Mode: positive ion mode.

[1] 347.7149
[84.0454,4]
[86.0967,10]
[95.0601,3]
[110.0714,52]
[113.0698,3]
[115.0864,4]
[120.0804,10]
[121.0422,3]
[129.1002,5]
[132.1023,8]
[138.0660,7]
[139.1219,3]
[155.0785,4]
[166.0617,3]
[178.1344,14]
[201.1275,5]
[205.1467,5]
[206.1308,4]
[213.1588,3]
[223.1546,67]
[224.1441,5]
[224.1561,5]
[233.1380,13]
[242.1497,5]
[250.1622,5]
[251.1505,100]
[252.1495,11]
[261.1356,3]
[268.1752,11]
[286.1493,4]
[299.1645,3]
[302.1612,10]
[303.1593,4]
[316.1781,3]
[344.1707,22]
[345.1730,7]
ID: Fragments with one fitting formula: 138.0660 C6H8N3O+, 120.0804 C8H10N+, 110.0714 C5H8N3+, 86.0967 C5H12N+. No confident formula. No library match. It comes off at 3.8 min.

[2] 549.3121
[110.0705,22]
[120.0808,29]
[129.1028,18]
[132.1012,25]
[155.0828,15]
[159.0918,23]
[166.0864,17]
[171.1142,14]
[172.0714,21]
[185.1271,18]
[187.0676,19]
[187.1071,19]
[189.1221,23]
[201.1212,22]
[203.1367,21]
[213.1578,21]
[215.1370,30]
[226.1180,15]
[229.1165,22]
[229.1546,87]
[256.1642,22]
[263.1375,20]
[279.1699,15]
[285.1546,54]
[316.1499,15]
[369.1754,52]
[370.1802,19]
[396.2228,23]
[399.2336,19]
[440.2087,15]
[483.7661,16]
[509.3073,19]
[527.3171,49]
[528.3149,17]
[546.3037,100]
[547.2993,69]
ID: Fragments with one fitting formula: 172.0714 C6H10N3O3+, 166.0864 C9H12NO2+, 159.0918 C10H11N2+, 132.1012 C6H14NO2+, 120.0808 C8H10N+, 110.0705 C5H8N3+. No confident formula. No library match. It comes off at 3.8 min.

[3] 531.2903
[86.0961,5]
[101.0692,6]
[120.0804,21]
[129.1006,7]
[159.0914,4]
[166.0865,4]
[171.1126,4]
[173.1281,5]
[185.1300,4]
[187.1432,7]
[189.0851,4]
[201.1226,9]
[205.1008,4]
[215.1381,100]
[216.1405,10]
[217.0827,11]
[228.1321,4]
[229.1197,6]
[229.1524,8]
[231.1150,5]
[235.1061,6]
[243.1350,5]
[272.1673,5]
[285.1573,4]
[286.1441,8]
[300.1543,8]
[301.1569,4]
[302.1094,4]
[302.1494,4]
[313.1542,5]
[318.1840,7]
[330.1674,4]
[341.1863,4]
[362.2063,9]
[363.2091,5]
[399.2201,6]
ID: Fragments with one fitting formula: 120.0804 C8H10N+, 86.0961 C5H12N+. No confident formula. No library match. It comes off at 3.9 min.

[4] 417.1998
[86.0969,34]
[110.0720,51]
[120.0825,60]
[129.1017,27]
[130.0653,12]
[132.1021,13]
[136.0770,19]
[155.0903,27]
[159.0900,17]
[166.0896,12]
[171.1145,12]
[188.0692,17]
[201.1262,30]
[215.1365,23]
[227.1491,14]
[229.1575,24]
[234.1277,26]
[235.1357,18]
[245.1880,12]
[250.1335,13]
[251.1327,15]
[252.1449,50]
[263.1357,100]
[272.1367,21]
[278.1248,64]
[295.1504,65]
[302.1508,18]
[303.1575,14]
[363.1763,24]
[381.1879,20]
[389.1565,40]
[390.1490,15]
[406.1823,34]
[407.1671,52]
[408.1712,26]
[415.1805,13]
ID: Fragments with one fitting formula: 132.1021 C6H14NO2+, 130.0653 C9H8N+, 129.1017 C6H13N2O+. No confident formula. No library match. It comes off at 3.9 min.

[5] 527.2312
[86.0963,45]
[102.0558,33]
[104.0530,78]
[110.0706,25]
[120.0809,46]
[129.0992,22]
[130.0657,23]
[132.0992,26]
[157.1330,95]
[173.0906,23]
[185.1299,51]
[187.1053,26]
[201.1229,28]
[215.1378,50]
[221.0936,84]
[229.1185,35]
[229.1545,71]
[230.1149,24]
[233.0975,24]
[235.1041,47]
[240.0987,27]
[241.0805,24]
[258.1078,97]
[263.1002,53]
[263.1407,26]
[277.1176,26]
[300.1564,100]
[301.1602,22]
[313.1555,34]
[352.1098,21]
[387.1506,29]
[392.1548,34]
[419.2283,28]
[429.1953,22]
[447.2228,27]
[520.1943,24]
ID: Fragments with one fitting formula: 157.1330 C8H17N2O+, 120.0809 C8H10N+, 110.0706 C5H8N3+, 86.0963 C5H12N+. No confident formula. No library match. It comes off at 3.9 min.

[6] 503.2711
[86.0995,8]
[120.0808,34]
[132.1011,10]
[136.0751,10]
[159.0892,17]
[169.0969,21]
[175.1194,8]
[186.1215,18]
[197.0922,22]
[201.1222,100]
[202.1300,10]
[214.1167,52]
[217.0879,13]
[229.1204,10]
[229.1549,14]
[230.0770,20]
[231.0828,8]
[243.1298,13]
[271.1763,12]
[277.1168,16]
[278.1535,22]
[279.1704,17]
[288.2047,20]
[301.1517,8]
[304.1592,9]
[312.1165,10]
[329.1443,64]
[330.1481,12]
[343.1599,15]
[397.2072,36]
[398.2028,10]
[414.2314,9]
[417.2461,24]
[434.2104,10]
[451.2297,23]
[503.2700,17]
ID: Fragments with one fitting formula: 169.0969 C8H13N2O2+, 136.0751 C8H10NO+, 120.0808 C8H10N+. No confident formula. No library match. It comes off at 4.0 min.

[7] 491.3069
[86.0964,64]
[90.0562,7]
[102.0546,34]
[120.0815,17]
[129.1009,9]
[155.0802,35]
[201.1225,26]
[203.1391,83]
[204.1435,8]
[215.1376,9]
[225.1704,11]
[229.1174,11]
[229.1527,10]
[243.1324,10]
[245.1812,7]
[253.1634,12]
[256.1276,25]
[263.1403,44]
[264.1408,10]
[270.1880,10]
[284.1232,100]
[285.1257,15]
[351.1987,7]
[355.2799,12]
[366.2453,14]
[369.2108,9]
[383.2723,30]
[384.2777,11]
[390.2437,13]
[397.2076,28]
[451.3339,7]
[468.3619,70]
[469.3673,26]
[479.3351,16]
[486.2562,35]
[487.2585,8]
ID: Fragments with one fitting formula: 102.0546 C4H8NO2+, 86.0964 C5H12N+. No confident formula. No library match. It comes off at 4.0 min.

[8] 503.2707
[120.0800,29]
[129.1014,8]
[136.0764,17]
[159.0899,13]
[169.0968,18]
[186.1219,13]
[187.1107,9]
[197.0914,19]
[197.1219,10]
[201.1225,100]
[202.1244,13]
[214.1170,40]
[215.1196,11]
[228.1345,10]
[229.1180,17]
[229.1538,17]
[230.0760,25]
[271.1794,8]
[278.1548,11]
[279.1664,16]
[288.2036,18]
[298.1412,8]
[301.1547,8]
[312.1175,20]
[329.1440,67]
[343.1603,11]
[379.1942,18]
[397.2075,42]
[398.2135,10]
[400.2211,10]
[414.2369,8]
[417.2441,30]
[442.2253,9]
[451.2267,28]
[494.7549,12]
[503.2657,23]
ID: Fragments with one fitting formula: 169.0968 C8H13N2O2+, 120.0800 C8H10N+. No confident formula. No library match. It comes off at 4.0 min.

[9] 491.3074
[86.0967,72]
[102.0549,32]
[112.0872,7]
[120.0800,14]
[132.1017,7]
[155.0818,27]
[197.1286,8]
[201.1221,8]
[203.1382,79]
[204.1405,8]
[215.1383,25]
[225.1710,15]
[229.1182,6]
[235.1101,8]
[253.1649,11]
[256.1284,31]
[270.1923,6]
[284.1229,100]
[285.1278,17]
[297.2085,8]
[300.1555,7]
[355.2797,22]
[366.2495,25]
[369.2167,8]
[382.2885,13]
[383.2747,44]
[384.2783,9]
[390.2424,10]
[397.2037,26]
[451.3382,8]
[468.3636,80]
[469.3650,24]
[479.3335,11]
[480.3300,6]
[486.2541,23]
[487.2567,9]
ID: Fragments with one fitting formula: 132.1017 C6H14NO2+, 120.0800 C8H10N+, 102.0549 C4H8NO2+, 86.0967 C5H12N+. No confident formula. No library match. It comes off at 4.0 min.

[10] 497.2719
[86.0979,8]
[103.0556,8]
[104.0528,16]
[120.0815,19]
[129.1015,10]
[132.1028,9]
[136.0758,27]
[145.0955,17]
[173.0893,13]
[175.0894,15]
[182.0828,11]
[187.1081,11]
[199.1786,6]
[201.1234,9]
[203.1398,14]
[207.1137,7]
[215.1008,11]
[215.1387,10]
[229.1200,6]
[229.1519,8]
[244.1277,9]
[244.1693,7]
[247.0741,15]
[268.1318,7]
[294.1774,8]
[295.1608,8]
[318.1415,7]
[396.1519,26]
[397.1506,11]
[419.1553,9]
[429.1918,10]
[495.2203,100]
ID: Fragments with one fitting formula: 136.0758 C8H10NO+, 129.1015 C6H13N2O+. No confident formula. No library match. It comes off at 4.0 min.

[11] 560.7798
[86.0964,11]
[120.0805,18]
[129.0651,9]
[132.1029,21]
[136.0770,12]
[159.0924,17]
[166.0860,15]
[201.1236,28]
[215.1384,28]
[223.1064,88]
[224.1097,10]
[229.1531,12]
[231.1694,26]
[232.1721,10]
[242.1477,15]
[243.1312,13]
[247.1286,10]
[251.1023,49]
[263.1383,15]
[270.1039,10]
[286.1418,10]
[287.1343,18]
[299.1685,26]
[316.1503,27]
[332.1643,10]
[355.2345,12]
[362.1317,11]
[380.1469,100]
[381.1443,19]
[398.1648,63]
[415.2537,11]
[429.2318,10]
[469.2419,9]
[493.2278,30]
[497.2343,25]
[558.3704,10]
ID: Fragments with one fitting formula: 166.0860 C9H12NO2+, 129.0651 C5H9N2O2+, 120.0805 C8H10N+, 86.0964 C5H12N+. No confident formula. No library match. It comes off at 4.1 min.

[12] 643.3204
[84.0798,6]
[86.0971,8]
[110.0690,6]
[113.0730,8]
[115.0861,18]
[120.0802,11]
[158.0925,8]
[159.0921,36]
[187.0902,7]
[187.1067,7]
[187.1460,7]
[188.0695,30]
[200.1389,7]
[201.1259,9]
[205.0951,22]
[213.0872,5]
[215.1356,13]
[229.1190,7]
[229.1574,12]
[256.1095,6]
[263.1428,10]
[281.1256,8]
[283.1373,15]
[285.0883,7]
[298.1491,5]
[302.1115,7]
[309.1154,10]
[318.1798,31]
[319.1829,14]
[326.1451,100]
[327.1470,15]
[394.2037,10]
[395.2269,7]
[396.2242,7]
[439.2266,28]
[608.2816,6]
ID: Fragments with one fitting formula: 120.0802 C8H10N+, 115.0861 C5H11N2O+. No confident formula. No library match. It comes off at 4.1 min.

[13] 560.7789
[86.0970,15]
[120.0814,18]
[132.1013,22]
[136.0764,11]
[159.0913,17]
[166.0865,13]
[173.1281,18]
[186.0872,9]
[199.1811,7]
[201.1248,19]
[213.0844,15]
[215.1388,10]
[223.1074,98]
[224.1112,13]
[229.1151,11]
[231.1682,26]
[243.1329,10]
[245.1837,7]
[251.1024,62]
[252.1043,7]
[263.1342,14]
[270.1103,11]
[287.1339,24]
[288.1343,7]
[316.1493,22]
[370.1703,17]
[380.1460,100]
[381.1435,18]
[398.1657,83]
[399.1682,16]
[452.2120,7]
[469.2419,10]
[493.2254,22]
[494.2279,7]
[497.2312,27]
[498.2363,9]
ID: Fragments with one fitting formula: 173.1281 C8H17N2O2+, 159.0913 C10H11N2+, 132.1013 C6H14NO2+. No confident formula. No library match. It comes off at 4.1 min.

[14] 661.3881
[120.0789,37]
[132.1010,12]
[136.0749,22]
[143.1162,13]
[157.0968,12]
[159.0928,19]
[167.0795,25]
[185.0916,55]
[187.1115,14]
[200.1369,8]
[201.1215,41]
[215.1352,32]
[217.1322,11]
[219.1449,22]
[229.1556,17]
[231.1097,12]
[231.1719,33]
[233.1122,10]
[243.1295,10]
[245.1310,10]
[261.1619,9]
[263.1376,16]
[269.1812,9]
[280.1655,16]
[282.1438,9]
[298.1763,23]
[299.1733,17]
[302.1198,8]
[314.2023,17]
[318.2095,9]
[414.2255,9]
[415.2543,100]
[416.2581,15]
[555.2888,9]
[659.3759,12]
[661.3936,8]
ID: C33H53N6O8+; most likely C33H52N6O8 as [M+H]+. No structure assigned. This scan alone may not settle the call. It comes off at 4.2 min.
Annotated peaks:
m/z 132.1010 C6H14NO2+
m/z 136.0749 C8H10NO+
m/z 157.0968 C7H13N2O2+
m/z 167.0795 C6H9N5O+•
m/z 185.0916 C8H13N2O3+
m/z 187.1115 C13H15O+
m/z 217.1322 C13H17N2O+
m/z 219.1449 C8H19N4O3+
m/z 231.1719 C14H21N3+•
m/z 233.1122 C9H17N2O5+
m/z 243.1295 C6H19N4O6+
m/z 245.1310 C19H17+
m/z 263.1376 C14H19N2O3+
m/z 269.1812 C9H25N4O5+
m/z 280.1655 C14H22N3O3+
m/z 282.1438 C13H20N3O4+
m/z 298.1763 C14H24N3O4+
m/z 299.1733 C16H21N5O+•
m/z 314.2023 C10H28N5O6+
m/z 414.2255 C24H32NO5+
m/z 415.2543 C19H35N4O6+
m/z 661.3936 C33H53N6O8+ (precursor)

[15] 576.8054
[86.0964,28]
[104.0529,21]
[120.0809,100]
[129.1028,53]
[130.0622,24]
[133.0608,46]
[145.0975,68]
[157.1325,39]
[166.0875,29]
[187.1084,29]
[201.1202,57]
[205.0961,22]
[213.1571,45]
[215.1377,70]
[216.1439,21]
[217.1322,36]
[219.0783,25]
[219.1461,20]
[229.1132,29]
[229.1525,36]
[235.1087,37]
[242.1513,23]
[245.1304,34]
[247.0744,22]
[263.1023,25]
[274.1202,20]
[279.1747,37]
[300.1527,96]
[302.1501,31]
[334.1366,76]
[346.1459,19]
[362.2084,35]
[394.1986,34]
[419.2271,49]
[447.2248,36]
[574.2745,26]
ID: Fragments with one fitting formula: 120.0809 C8H10N+, 86.0964 C5H12N+. No confident formula. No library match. It comes off at 4.2 min.

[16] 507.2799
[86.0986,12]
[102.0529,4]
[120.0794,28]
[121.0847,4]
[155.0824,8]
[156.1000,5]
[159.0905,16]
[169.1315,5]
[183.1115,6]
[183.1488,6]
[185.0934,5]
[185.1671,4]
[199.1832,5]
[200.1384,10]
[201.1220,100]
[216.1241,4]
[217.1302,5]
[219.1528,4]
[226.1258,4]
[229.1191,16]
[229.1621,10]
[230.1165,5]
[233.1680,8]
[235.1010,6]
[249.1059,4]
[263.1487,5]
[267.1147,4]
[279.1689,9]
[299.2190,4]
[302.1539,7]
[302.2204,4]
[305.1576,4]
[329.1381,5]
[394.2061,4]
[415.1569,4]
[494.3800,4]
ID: C25H39N4O7+; most likely C25H38N4O7 as [M+H]+. No structure assigned. It comes off at 4.3 min.
Possible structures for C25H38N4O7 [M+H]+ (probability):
0.15 CC(C)CC(NC(=O)C(NC(=O)C(N)CCC(=O)O)C(C)C)C(=O)NC(Cc1ccccc1)C(=O)O
0.03 CCC(C)C(NC(=O)C(NC(=O)C(N)CCC(=O)O)C(C)C)C(=O)NC(Cc1ccccc1)C(=O)O (in silico)
0.82 not listed
Annotated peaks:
m/z 159.0905 C10H11N2+
m/z 183.1115 C9H15N2O2+
m/z 183.1488 C10H19N2O+
m/z 200.1384 C9H18N3O2+
m/z 201.1220 C9H17N2O3+
m/z 230.1165 C14H16NO2+
m/z 279.1689 C15H23N2O3+
m/z 329.1381 C19H21O5+

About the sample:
Sample origin: Homo sapiens
MS platform: maXis
Extract: ethyl acetate and methanol
Method: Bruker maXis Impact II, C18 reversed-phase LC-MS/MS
Material: sputum
Clinical group: cystic fibrosis
Data set: Longitudinal CF Sputum Samples
MassIVE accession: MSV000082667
